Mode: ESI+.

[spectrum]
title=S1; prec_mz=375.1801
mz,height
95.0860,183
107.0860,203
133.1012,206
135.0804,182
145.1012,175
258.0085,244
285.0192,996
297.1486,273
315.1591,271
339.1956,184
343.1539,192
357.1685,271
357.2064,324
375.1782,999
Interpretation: The ion is C21H27O6+. Elutes at 8.4 min.
Peak formulas, by exact mass: 375.1782 = C21H27O6+ (precursor) | 343.1539 = C20H23O5+ (CH4O lost) | 315.1591 = C19H23O4+ (C2H4O2 lost) | 297.1486 = C19H21O3+ (C2H6O3 lost) | 107.0860 = C8H11+ | 95.0860 = C7H11+

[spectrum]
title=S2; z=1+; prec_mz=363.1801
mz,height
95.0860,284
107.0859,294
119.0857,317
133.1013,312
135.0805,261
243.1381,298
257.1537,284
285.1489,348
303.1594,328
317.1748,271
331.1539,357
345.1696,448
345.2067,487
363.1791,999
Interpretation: Likely formula C20H26O6 ([M+H]+, ion C20H27O6+). Elutes at 8.5 min.
Peak formulas, by exact mass: 363.1791 = C20H27O6+ (precursor) | 345.1696 = C20H25O5+ (H2O lost) | 331.1539 = C19H23O5+ (CH4O lost) | 317.1748 = C19H25O4+ (CH2O2 lost) | 303.1594 = C18H23O4+ (C2H4O2 lost) | 285.1489 = C18H21O3+ (C2H6O3 lost) | 257.1537 = C17H21O2+ (C3H6O4 lost) | 243.1381 = C16H19O2+ (C4H8O4 lost) | 119.0857 = C9H11+ | 107.0859 = C8H11+ | 95.0860 = C7H11+

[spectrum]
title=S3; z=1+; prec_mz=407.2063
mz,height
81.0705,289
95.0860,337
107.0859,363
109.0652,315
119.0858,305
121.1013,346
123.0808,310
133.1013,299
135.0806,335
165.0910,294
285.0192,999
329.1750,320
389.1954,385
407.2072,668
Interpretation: Likely formula C22H30O7 ([M+H]+, ion C22H31O7+). Likely class: Prenol lipids. Elutes at 8.5 min.
Peak formulas, by exact mass: 407.2072 = C22H31O7+ (precursor) | 389.1954 = C22H29O6+ (H2O lost) | 329.1750 = C20H25O4+ (C2H6O3 lost) | 165.0910 = C10H13O2+ | 119.0858 = C9H11+ | 109.0652 = C7H9O+ | 107.0859 = C8H11+ | 95.0860 = C7H11+ | 81.0705 = C6H9+

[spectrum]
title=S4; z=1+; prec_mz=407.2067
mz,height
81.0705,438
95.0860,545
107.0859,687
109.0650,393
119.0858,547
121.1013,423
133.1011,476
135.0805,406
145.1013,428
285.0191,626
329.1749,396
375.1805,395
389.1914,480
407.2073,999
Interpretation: Likely formula C22H30O7 ([M+H]+, ion C22H31O7+). Likely class: Prenol lipids. Elutes at 8.6 min.
Peak formulas, by exact mass: 407.2073 = C22H31O7+ (precursor) | 375.1805 = C21H27O6+ (CH4O lost) | 329.1749 = C20H25O4+ (C2H6O3 lost) | 119.0858 = C9H11+ | 109.0650 = C7H9O+ | 107.0859 = C8H11+ | 95.0860 = C7H11+ | 81.0705 = C6H9+

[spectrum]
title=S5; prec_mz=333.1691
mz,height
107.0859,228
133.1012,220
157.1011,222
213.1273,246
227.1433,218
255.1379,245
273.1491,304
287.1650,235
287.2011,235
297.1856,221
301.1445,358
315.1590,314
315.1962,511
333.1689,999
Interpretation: The ion is C19H25O5+. Elutes at 8.7 min.
Peak formulas, by exact mass: 333.1689 = C19H25O5+ (precursor) | 315.1590 = C19H23O4+ (H2O lost) | 301.1445 = C18H21O4+ (CH4O lost) | 287.1650 = C18H23O3+ (CH2O2 lost) | 273.1491 = C17H21O3+ (C2H4O2 lost) | 255.1379 = C17H19O2+ (C2H6O3 lost) | 227.1433 = C16H19O+ (C3H6O4 lost) | 213.1273 = C15H17O+ (C4H8O4 lost) | 107.0859 = C8H11+

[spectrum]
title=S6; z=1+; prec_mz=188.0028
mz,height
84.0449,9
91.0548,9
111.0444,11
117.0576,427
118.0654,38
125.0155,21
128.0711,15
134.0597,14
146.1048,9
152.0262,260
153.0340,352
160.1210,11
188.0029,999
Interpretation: The ion is C8H8Cl2N+. Elutes at 8.8 min.
Peak formulas, by exact mass: 188.0029 = C8H8Cl2N+ (precursor) | 153.0340 = C8H8ClN+• | 152.0262 = C8H7ClN+ (HCl lost) | 125.0155 = C7H6Cl+ (CH2ClN lost) | 118.0654 = C8H8N+ (Cl2 lost)

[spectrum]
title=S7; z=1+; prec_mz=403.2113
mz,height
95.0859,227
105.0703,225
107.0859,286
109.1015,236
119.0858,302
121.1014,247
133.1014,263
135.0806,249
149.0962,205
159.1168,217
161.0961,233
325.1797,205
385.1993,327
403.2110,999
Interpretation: The ion is C23H31O6+. Elutes at 8.8 min.
Peak formulas, by exact mass: 403.2110 = C23H31O6+ (precursor) | 325.1797 = C21H25O3+ (C2H6O3 lost) | 119.0858 = C9H11+ | 109.1015 = C8H13+ | 107.0859 = C8H11+ | 105.0703 = C8H9+ | 95.0859 = C7H11+

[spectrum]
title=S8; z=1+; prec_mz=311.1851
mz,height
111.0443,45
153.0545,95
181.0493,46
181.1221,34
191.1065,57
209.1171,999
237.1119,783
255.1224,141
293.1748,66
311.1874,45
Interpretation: Likely formula C17H26O5 ([M+H]+, ion C17H27O5+). Elutes at 8.9 min.
Peak formulas, by exact mass: 311.1874 = C17H27O5+ (precursor) | 293.1748 = C17H25O4+ (H2O lost) | 255.1224 = C13H19O5+ (C4H8 lost) | 237.1119 = C13H17O4+ (C4H10O lost) | 209.1171 = C12H17O3+ (C5H10O2 lost) | 191.1065 = C12H15O2+ (C5H12O3 lost) | 181.0493 = C9H9O4+ (C8H18O lost) | 153.0545 = C8H9O3+ (C9H18O2 lost) | 111.0443 = C6H7O2+

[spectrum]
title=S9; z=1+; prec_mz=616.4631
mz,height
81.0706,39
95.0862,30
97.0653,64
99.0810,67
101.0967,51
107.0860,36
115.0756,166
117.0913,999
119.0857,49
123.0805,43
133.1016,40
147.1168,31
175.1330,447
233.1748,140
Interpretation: Likely PPG (10), CC(O)COC(C)COC(C)COC(C)COC(C)COC(C)COC(C)COC(C)COC(C)COC(C)CO or a close isomer (C30H62O11, [M+NH4]+). Likely class: Organooxygen compounds. Elutes at 8.9 min.
Peak formulas, by exact mass: 233.1748 = C12H25O4+ | 175.1330 = C9H19O3+ | 119.0857 = C9H11+ | 117.0913 = C6H13O2+ | 115.0756 = C6H11O2+ | 101.0967 = C6H13O+ | 99.0810 = C6H11O+ | 97.0653 = C6H9O+
Possible structures for C30H62O11 [M+NH4]+ (probability): PPG (10), CC(O)COC(C)COC(C)COC(C)COC(C)COC(C)COC(C)COC(C)COC(C)COC(C)CO: 0.22 | not listed: 0.78

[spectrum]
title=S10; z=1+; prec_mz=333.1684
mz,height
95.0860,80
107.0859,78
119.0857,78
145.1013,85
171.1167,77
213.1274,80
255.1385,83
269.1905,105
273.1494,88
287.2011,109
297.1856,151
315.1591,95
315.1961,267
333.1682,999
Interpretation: Ion formula probably C19H25O5+. This scan alone may not settle the call. Elutes at 8.9 min.
Peak formulas, by exact mass: 333.1682 = C19H25O5+ (precursor) | 315.1591 = C19H23O4+ (H2O lost) | 273.1494 = C17H21O3+ (C2H4O2 lost) | 255.1385 = C17H19O2+ (C2H6O3 lost) | 213.1274 = C15H17O+ (C4H8O4 lost) | 171.1167 = C13H15+ (C6H10O5 lost) | 119.0857 = C9H11+ | 107.0859 = C8H11+ | 95.0860 = C7H11+

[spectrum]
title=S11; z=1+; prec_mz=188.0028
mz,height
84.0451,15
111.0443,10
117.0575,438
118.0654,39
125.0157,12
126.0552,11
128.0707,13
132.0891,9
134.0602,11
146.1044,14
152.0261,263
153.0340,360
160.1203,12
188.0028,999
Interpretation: The ion is C8H8Cl2N+. Elutes at 8.9 min.
Peak formulas, by exact mass: 188.0028 = C8H8Cl2N+ (precursor) | 153.0340 = C8H8ClN+• | 152.0261 = C8H7ClN+ (HCl lost) | 118.0654 = C8H8N+ (Cl2 lost)

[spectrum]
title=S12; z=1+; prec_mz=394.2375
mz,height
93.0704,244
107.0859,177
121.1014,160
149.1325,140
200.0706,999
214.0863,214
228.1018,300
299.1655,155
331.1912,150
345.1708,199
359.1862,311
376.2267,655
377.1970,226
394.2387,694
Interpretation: Ion formula probably C25H32NO3+. Elutes at 9.0 min.
Peak formulas, by exact mass: 394.2387 = C25H32NO3+ (precursor) | 376.2267 = C25H30NO2+ (H2O lost) | 228.1018 = C14H14NO2+ (C11H18O lost) | 214.0863 = C13H12NO2+ (C12H20O lost) | 200.0706 = C12H10NO2+ (C13H22O lost) | 149.1325 = C11H17+ | 107.0859 = C8H11+ | 93.0704 = C7H9+

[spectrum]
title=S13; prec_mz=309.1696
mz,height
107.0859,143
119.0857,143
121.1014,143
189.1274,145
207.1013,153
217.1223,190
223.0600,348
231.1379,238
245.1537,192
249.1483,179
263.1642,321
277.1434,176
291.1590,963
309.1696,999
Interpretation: The ion is C17H25O5+. This scan alone may not settle the call. Elutes at 9.0 min.
Peak formulas, by exact mass: 309.1696 = C17H25O5+ (precursor) | 291.1590 = C17H23O4+ (H2O lost) | 277.1434 = C16H21O4+ (CH4O lost) | 263.1642 = C16H23O3+ (CH2O2 lost) | 249.1483 = C15H21O3+ (C2H4O2 lost) | 245.1537 = C16H21O2+ (CH2O2 + H2O lost) | 231.1379 = C15H19O2+ (C2H6O3 lost) | 223.0600 = C11H11O5+ (C6H14 lost) | 217.1223 = C14H17O2+ (C3H8O3 lost) | 207.1013 = C12H15O3+ (C5H10O2 lost) | 189.1274 = C13H17O+ (C4H8O4 lost) | 119.0857 = C9H11+ (C8H14O5 lost) | 107.0859 = C8H11+

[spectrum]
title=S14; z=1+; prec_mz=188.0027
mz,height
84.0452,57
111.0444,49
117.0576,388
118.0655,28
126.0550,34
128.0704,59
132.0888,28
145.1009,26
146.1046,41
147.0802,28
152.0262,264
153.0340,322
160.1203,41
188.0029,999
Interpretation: The ion is C8H8Cl2N+. Elutes at 9.0 min.

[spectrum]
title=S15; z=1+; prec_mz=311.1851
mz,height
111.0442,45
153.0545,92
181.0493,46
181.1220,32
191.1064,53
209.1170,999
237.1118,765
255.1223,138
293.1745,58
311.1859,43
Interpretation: Likely formula C17H26O5 ([M+H]+, ion C17H27O5+). Elutes at 9.1 min.
Peak formulas, by exact mass: 311.1859 = C17H27O5+ (precursor) | 293.1745 = C17H25O4+ (H2O lost) | 255.1223 = C13H19O5+ (C4H8 lost) | 237.1118 = C13H17O4+ (C4H10O lost) | 209.1170 = C12H17O3+ (C5H10O2 lost) | 191.1064 = C12H15O2+ (C5H12O3 lost) | 181.0493 = C9H9O4+ (C8H18O lost) | 153.0545 = C8H9O3+ (C9H18O2 lost) | 111.0442 = C6H7O2+

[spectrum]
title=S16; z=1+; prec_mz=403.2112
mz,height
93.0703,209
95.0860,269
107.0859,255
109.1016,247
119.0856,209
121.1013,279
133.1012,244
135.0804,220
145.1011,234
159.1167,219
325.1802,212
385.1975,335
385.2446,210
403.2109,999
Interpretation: The ion is C23H31O6+. Elutes at 9.1 min.
Peak formulas, by exact mass: 403.2109 = C23H31O6+ (precursor) | 325.1802 = C21H25O3+ (C2H6O3 lost) | 119.0856 = C9H11+ | 109.1016 = C8H13+ | 107.0859 = C8H11+ | 95.0860 = C7H11+ | 93.0703 = C7H9+

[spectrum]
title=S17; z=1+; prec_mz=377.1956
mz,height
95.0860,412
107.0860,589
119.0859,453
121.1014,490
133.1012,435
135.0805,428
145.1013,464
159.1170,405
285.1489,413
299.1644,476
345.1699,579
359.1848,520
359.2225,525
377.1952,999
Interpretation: Likely formula C21H28O6 ([M+H]+, ion C21H29O6+). Elutes at 9.1 min.
Peak formulas, by exact mass: 377.1952 = C21H29O6+ (precursor) | 359.1848 = C21H27O5+ (H2O lost) | 345.1699 = C20H25O5+ (CH4O lost) | 299.1644 = C19H23O3+ (C2H6O3 lost) | 285.1489 = C18H21O3+ (C3H8O3 lost) | 119.0859 = C9H11+ | 107.0860 = C8H11+ | 95.0860 = C7H11+

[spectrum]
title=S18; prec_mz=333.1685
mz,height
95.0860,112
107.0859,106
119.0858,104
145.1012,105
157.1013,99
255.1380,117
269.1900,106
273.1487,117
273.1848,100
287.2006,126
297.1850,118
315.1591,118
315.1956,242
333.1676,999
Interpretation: Precursor loses H2O to 315.1591, C2H4O2 to 273.1487. Low-mass fragments fit 119.0858 C9H11+, 107.0859 C8H11+, 95.0860 C7H11+. No confident formula. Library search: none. Elutes at 9.1 min.

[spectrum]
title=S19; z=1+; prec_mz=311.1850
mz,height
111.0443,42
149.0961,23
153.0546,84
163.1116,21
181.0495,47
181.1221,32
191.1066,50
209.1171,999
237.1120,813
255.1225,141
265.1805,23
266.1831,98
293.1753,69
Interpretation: Likely formula C17H26O5 ([M+H]+, ion C17H27O5+). Elutes at 9.2 min.
Peak formulas, by exact mass: 293.1753 = C17H25O4+ (H2O lost) | 255.1225 = C13H19O5+ (C4H8 lost) | 237.1120 = C13H17O4+ (C4H10O lost) | 209.1171 = C12H17O3+ (C5H10O2 lost) | 191.1066 = C12H15O2+ (C5H12O3 lost) | 181.0495 = C9H9O4+ (C8H18O lost) | 153.0546 = C8H9O3+ (C9H18O2 lost) | 111.0443 = C6H7O2+

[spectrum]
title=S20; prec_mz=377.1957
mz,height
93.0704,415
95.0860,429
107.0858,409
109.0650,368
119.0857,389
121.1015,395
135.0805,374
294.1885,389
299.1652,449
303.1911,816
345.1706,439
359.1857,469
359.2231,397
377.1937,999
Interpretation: Likely formula C21H28O6 ([M+H]+, ion C21H29O6+). Elutes at 9.2 min.
Peak formulas, by exact mass: 377.1937 = C21H29O6+ (precursor) | 359.1857 = C21H27O5+ (H2O lost) | 345.1706 = C20H25O5+ (CH4O lost) | 299.1652 = C19H23O3+ (C2H6O3 lost) | 119.0857 = C9H11+ | 109.0650 = C7H9O+ | 107.0858 = C8H11+ | 95.0860 = C7H11+ | 93.0704 = C7H9+
Possible structures for C21H28O6 [M+H]+ (probability): picrasin B, COC1=C(C)C2CC(=O)OC3CC4C(C)CC(O)C(=O)C4(C)C(C1=O)C32C: 0.08 | COC1CC(C)C2CC3OC(=O)CC4C(C)=C(O)C(=O)C(C2(C)C1=O)C34C (in silico): 0.03 | not listed: 0.89

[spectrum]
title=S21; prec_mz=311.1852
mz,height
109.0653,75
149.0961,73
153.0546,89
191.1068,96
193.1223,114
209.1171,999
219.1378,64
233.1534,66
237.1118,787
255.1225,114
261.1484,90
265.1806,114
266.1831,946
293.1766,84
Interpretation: Likely formula C17H26O5 ([M+H]+, ion C17H27O5+). Elutes at 9.3 min.
Peak formulas, by exact mass: 265.1806 = C16H25O3+ (CH2O2 lost) | 261.1484 = C16H21O3+ (CH6O2 lost) | 255.1225 = C13H19O5+ (C4H8 lost) | 237.1118 = C13H17O4+ (C4H10O lost) | 233.1534 = C15H21O2+ (C2H6O3 lost) | 219.1378 = C14H19O2+ (C3H8O3 lost) | 209.1171 = C12H17O3+ (C5H10O2 lost) | 193.1223 = C12H17O2+ (C5H10O3 lost) | 191.1068 = C12H15O2+ (C5H12O3 lost) | 153.0546 = C8H9O3+ (C9H18O2 lost) | 109.0653 = C7H9O+

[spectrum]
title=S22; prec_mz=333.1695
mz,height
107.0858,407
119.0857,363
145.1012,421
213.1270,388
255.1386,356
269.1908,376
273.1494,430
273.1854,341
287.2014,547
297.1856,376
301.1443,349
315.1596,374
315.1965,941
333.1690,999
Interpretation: The ion is C19H25O5+. This scan alone may not settle the call. Elutes at 9.4 min.
Peak formulas, by exact mass: 333.1690 = C19H25O5+ (precursor) | 315.1596 = C19H23O4+ (H2O lost) | 301.1443 = C18H21O4+ (CH4O lost) | 273.1494 = C17H21O3+ (C2H4O2 lost) | 255.1386 = C17H19O2+ (C2H6O3 lost) | 213.1270 = C15H17O+ (C4H8O4 lost) | 119.0857 = C9H11+ | 107.0858 = C8H11+

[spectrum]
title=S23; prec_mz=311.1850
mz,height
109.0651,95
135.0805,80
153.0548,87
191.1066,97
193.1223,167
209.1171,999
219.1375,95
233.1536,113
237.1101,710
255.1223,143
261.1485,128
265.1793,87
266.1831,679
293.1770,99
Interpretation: Likely formula C17H26O5 ([M+H]+, ion C17H27O5+). Elutes at 9.4 min.
Peak formulas, by exact mass: 265.1793 = C16H25O3+ (CH2O2 lost) | 261.1485 = C16H21O3+ (CH6O2 lost) | 255.1223 = C13H19O5+ (C4H8 lost) | 233.1536 = C15H21O2+ (C2H6O3 lost) | 219.1375 = C14H19O2+ (C3H8O3 lost) | 209.1171 = C12H17O3+ (C5H10O2 lost) | 193.1223 = C12H17O2+ (C5H10O3 lost) | 191.1066 = C12H15O2+ (C5H12O3 lost) | 153.0548 = C8H9O3+ (C9H18O2 lost) | 109.0651 = C7H9O+

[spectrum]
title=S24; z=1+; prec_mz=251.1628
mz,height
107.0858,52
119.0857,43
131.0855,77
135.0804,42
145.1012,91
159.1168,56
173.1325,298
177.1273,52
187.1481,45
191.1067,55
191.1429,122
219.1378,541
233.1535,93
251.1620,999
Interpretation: Precursor loses H2O to 233.1535, CH4O to 219.1378, C2H4O2 to 191.1429. Low-mass fragments fit 173.1325 C13H17+, 131.0855 C10H11+, 119.0857 C9H11+, 107.0858 C8H11+. No confident formula. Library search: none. Elutes at 9.4 min.

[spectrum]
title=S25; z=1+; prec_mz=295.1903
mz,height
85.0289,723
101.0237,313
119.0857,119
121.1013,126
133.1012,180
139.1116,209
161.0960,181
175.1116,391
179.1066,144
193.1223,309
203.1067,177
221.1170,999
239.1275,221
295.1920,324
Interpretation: Likely formula C17H26O4 ([M+H]+, ion C17H27O4+). Elutes at 9.5 min.
Peak formulas, by exact mass: 295.1920 = C17H27O4+ (precursor) | 239.1275 = C13H19O4+ (C4H8 lost) | 221.1170 = C13H17O3+ (C4H10O lost) | 193.1223 = C12H17O2+ (C5H10O2 lost) | 179.1066 = C11H15O2+ (C6H12O2 lost) | 175.1116 = C12H15O+ (C5H12O3 lost) | 139.1116 = C9H15O+ (C8H12O3 lost) | 119.0857 = C9H11+ (C8H16O4 lost) | 101.0237 = C4H5O3+ (C13H22O lost) | 85.0289 = C4H5O2+

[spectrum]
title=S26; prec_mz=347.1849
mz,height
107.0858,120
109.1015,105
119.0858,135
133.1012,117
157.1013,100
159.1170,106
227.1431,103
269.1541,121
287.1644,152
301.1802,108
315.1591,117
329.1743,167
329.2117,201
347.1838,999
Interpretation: The ion is C20H27O5+. Elutes at 9.5 min.
Peak formulas, by exact mass: 347.1838 = C20H27O5+ (precursor) | 329.1743 = C20H25O4+ (H2O lost) | 315.1591 = C19H23O4+ (CH4O lost) | 301.1802 = C19H25O3+ (CH2O2 lost) | 287.1644 = C18H23O3+ (C2H4O2 lost) | 269.1541 = C18H21O2+ (C2H6O3 lost) | 227.1431 = C16H19O+ (C4H8O4 lost) | 119.0858 = C9H11+ | 109.1015 = C8H13+ | 107.0858 = C8H11+

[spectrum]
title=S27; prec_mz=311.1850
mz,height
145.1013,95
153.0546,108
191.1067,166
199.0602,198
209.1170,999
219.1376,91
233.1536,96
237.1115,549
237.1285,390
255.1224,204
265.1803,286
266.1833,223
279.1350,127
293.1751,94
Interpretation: Likely formula C17H26O5 ([M+H]+, ion C17H27O5+). Elutes at 9.6 min.
Peak formulas, by exact mass: 293.1751 = C17H25O4+ (H2O lost) | 265.1803 = C16H25O3+ (CH2O2 lost) | 255.1224 = C13H19O5+ (C4H8 lost) | 237.1115 = C13H17O4+ (C4H10O lost) | 233.1536 = C15H21O2+ (C2H6O3 lost) | 219.1376 = C14H19O2+ (C3H8O3 lost) | 209.1170 = C12H17O3+ (C5H10O2 lost) | 199.0602 = C9H11O5+ (C8H16 lost) | 191.1067 = C12H15O2+ (C5H12O3 lost) | 153.0546 = C8H9O3+ (C9H18O2 lost)

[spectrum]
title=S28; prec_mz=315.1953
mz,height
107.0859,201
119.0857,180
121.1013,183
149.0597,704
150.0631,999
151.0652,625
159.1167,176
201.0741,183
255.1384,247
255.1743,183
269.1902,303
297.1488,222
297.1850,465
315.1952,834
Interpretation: The ion is C20H27O3+. Elutes at 9.6 min.
Peak formulas, by exact mass: 315.1952 = C20H27O3+ (precursor) | 297.1850 = C20H25O2+ (H2O lost) | 269.1902 = C19H25O+ (CH2O2 lost) | 255.1743 = C18H23O+ (C2H4O2 lost) | 255.1384 = C17H19O2+ (C3H8O lost) | 149.0597 = C9H9O2+ (C11H18O lost) | 119.0857 = C9H11+ (C11H16O3 lost) | 107.0859 = C8H11+

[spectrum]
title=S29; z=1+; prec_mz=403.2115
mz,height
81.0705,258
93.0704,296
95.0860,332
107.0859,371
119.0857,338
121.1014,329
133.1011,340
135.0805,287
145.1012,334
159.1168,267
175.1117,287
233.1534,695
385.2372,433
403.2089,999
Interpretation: Low-mass fragments fit 119.0857 C9H11+, 107.0859 C8H11+, 95.0860 C7H11+, 93.0704 C7H9+. No confident formula. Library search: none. Elutes at 9.6 min.

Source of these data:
Source given for the study: environmental samples
MS platform: Q Exactive
Preparation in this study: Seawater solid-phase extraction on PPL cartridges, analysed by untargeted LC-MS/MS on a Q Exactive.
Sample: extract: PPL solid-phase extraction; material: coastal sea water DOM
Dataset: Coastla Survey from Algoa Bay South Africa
